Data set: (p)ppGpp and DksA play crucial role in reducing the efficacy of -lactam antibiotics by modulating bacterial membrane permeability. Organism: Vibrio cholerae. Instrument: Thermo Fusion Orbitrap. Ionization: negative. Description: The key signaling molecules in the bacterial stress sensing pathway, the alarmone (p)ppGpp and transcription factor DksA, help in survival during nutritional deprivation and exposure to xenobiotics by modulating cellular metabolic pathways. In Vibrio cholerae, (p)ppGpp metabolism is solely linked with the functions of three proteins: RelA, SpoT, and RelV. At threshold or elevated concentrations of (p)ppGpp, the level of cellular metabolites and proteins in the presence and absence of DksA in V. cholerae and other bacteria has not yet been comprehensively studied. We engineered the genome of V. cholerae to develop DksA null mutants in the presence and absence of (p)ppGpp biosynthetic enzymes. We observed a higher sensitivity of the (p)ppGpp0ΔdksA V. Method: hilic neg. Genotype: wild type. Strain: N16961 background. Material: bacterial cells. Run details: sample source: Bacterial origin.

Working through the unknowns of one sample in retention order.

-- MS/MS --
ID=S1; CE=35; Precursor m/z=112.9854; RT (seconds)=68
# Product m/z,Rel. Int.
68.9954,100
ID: Mass differences fit CO2 to 68.9954. Likely Trifluoroacetic acid, O=C(O)C(F)(F)F (C2HF3O2, [M-H]-).
Ranked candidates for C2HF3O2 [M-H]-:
- Trifluoroacetic acid, O=C(O)C(F)(F)F, p=0.82
- something else, p=0.18

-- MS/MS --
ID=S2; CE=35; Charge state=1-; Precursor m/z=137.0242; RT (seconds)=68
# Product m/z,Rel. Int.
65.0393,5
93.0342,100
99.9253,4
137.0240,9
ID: Mass differences fit CO2 to 93.0342. [M-H]- of C7H6O3; best candidate, uncertain: Salicylic acid, O=C(O)c1ccccc1O. Likely class: Benzene and substituted derivatives.
Ranked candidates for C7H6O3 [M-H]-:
- Salicylic acid, O=C(O)c1ccccc1O, p=0.50
- 4-Hydroxybenzoic acid, O=C(O)c1ccc(O)cc1, p=0.07
- 3,4-Dihydroxybenzaldehyde, O=Cc1ccc(O)c(O)c1, p=0.04
- something else, p=0.39

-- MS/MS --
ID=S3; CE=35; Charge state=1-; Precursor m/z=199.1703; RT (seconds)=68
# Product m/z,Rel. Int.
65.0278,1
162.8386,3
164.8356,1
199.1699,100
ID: Tentative composition C12H23O2-.

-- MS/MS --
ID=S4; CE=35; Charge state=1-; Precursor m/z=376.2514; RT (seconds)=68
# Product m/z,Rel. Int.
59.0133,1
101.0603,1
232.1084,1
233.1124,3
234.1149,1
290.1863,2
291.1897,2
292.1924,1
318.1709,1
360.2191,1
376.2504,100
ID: No confident formula. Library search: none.

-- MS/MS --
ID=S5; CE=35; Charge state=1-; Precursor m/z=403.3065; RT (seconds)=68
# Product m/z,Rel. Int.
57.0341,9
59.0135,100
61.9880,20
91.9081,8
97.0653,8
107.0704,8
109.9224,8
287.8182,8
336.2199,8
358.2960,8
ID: Tentative composition C22H43O6-.

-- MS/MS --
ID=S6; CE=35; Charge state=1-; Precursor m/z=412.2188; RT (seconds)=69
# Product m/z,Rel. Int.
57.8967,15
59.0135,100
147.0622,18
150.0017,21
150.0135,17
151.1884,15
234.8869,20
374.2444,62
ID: Tentative composition C21H33ClN3O3-. What was isolated is the M+2 isotope of that ion.

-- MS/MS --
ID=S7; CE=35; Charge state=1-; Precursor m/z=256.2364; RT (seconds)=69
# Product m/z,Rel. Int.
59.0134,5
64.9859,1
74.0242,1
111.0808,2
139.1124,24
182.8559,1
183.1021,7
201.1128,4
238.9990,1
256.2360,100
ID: Ion C16H31O2-, likely [M-H]- of C16H32O2; structure open. What was isolated is the M+1 isotope of that ion.

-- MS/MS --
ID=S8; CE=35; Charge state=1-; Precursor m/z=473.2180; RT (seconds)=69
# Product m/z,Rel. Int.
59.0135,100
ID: Tentative composition C26H33O8-. A better scan would help confirm this.

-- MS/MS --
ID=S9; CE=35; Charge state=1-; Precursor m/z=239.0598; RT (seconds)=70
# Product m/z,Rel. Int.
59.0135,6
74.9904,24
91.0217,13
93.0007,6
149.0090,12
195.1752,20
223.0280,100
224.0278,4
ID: Ranked ion formulas (unconfirmed): C8H15O6S-, score 0.85. The first would be C8H16O6S as [M-H]-. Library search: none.

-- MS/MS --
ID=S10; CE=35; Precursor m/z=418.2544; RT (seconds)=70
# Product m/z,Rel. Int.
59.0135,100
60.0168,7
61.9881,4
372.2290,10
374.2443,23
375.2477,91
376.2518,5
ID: Mass differences fit HNCO to 375.2477. No confident formula. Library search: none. The spectrum may be mixed.

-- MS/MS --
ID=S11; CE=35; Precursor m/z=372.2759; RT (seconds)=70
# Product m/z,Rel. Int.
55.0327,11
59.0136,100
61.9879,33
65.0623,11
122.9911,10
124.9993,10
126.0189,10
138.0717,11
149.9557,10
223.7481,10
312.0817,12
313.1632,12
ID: Tentative composition C20H38NO5-.

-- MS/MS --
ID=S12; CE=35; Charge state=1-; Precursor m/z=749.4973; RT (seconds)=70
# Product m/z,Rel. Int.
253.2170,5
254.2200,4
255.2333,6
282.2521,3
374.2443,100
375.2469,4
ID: Tentative composition C42H65N6O6-. Likely class: Benzene and substituted derivatives. Another ion of the same compound would help confirm this.

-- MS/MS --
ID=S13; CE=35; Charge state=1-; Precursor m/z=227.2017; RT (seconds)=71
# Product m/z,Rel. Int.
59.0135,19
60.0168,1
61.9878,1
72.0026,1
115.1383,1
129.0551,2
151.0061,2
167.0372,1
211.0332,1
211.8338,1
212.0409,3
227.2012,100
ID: Ion C14H27O2-, likely [M-H]- of C14H28O2; structure open. A better scan would help confirm this.
Ranked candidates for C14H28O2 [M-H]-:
- Dodecyl acetate, CCCCCCCCCCCCOC(C)=O, p=0.11
- something else, p=0.89

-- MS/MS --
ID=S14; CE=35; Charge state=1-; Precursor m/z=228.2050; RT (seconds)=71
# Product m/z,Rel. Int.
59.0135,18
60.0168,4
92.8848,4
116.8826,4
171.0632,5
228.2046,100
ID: Ion C14H27O2-, likely [M-H]- of C14H28O2; structure open. What was isolated is the M+1 isotope of that ion.

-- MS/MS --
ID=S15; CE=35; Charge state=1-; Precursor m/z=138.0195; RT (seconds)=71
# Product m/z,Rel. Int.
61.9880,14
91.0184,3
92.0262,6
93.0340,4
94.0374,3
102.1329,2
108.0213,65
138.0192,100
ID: Composition C6H4NO3-; not identified further.

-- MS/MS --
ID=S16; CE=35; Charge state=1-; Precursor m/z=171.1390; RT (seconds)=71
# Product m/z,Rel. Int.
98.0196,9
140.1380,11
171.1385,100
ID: Composition C10H19O2-; not identified further. A better scan would help confirm this.

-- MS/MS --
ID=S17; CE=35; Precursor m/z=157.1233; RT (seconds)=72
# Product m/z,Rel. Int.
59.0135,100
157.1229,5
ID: Ion C9H17O2-, likely [M-H]- of C9H18O2; structure open. A better scan would help confirm this. The spectrum may be mixed.
Ranked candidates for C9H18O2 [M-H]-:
- Heptyl acetate, CCCCCCCOC(C)=O, p=0.20
- something else, p=0.80

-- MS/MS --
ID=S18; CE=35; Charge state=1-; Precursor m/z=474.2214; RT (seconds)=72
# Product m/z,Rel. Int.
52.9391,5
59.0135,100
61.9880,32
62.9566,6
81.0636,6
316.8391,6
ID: Tentative composition C26H33O8-. What was isolated is the M+1 isotope of that ion.

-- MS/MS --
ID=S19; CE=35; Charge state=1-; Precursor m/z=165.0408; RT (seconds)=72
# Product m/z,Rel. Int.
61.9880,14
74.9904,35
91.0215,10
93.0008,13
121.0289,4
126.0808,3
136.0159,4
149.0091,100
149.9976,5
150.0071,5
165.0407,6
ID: Tentative composition C5H9O6-. A better scan would help confirm this.

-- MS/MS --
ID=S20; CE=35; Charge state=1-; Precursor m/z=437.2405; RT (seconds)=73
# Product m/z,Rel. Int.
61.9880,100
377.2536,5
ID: Ranked ion formulas (unconfirmed): C21H33N4O6-, score 0.35. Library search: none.

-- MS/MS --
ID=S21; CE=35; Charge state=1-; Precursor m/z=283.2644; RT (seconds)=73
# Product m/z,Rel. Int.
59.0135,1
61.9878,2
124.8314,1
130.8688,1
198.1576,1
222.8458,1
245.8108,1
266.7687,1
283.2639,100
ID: Tentative composition C18H35O2-.

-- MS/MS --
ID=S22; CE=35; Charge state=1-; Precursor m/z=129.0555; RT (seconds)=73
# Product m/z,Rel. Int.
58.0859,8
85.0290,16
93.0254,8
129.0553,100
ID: Composition C6H9O3-; not identified further. A better scan would help confirm this.

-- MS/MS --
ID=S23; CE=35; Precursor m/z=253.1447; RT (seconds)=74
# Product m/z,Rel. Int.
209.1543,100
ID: Mass differences fit CO2 to 209.1543. [M-H]- of C14H22O4; best candidate, uncertain: C=C1C(=O)OC(CCCCCCCC)C1C(=O)O.
Ranked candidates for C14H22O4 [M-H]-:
- C=C1C(=O)OC(CCCCCCCC)C1C(=O)O, p=0.56
- 4-methyl-2-octyl-5-oxo-2H-furan-3-carboxylic acid, CCCCCCCCC1OC(=O)C(C)=C1C(=O)O, p=0.07
- something else, p=0.37

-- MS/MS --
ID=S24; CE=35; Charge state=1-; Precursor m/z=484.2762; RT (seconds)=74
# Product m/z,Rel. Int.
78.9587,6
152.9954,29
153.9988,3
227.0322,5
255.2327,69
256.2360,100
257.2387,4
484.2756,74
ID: Composition C22H44O9P-; not identified further. What was isolated is the M+1 isotope of that ion.

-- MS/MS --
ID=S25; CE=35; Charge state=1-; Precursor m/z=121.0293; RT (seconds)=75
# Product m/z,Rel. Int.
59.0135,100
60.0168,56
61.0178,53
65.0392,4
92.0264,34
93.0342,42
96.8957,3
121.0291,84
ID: Mass differences fit CO to 93.0342. Ion C7H5O2-, likely [M-H]- of C7H6O2; structure open.
